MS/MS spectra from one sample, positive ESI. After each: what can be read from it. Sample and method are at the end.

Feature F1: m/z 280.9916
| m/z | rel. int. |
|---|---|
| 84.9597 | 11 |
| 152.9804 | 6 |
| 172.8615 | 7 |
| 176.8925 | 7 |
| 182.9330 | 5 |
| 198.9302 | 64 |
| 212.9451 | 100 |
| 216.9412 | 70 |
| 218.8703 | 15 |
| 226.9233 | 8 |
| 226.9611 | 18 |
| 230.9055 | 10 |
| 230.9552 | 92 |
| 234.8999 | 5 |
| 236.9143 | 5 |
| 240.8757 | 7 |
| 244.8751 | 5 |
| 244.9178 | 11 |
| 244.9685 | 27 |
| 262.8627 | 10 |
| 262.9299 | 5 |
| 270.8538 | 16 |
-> Reads as inorganic or metal-containing ion. RT 1221 s.

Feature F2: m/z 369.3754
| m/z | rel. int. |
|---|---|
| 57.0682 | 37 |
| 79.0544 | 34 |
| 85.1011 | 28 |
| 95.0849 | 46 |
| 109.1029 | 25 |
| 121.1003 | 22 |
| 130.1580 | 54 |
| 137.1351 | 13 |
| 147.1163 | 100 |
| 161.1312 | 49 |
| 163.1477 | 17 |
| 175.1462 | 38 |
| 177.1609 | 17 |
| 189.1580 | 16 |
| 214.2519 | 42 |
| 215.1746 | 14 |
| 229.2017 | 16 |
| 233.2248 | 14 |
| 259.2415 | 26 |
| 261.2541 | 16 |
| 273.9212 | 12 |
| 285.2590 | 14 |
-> No confident match or formula. RT 1095 s.

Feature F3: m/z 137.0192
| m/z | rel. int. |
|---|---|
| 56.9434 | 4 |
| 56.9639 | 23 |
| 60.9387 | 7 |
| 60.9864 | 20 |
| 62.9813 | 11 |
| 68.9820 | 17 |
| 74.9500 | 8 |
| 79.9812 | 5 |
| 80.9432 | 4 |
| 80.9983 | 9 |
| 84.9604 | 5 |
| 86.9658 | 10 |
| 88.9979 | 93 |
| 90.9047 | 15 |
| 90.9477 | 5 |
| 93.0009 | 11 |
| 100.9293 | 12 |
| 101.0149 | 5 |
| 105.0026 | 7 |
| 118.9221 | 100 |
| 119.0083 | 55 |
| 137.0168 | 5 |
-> Reads as inorganic or metal-containing ion. RT 1315 s.

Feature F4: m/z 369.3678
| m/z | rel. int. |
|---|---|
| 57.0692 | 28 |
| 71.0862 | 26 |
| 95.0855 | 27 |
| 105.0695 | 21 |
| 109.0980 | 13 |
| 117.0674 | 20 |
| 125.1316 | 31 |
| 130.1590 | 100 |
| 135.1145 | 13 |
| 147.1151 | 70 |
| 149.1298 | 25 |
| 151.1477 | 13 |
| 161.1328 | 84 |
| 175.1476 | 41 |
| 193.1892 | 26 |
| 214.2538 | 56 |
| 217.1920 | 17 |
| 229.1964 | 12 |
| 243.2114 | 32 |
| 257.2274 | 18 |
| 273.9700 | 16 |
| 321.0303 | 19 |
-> Not annotated. RT 1095 s.

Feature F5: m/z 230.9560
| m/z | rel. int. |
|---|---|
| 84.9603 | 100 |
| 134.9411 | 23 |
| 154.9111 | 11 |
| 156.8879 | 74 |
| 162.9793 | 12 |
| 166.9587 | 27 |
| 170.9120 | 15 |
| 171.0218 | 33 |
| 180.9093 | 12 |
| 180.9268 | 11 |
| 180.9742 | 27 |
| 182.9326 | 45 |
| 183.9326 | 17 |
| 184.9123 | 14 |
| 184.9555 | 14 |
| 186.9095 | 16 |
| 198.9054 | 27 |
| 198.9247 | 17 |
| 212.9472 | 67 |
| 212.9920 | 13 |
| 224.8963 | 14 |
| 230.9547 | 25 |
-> Reads as inorganic or metal-containing ion. A better scan would help confirm this. RT 1187 s.

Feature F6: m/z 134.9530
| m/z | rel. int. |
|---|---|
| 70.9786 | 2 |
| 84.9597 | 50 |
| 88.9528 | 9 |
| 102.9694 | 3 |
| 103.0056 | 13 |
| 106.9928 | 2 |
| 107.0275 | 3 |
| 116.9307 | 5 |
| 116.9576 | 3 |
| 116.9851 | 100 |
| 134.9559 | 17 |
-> Reads as inorganic or metal-containing ion. RT 1148 s.

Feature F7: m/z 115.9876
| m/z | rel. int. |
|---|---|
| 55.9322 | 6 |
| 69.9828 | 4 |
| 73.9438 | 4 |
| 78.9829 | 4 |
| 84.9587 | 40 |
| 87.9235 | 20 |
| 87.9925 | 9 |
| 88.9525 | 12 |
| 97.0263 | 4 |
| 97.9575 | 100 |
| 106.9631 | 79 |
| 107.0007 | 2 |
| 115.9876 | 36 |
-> Reads as inorganic or metal-containing ion. RT 1202 s.

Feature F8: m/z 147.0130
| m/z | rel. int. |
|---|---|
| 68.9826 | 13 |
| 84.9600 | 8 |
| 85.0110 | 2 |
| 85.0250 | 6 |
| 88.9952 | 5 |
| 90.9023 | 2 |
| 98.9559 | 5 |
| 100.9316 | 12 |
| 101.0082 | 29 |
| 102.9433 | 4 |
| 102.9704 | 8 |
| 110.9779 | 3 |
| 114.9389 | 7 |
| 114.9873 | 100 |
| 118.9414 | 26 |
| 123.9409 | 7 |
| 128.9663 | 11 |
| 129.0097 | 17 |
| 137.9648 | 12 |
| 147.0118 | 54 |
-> Reads as inorganic or metal-containing ion. RT 1283 s.

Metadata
Organism: Mus musculus
Instrument: 6545 Q-TOF LC/MS
Extract: chloroform-methanol-water (1:3:1)
Material: bronchoalveolar lavage fluid
Treatment: no ARDS, untreated
Latitude and longitude as deposited: 40.00 N, 83.02 W
Health: healthy
Project: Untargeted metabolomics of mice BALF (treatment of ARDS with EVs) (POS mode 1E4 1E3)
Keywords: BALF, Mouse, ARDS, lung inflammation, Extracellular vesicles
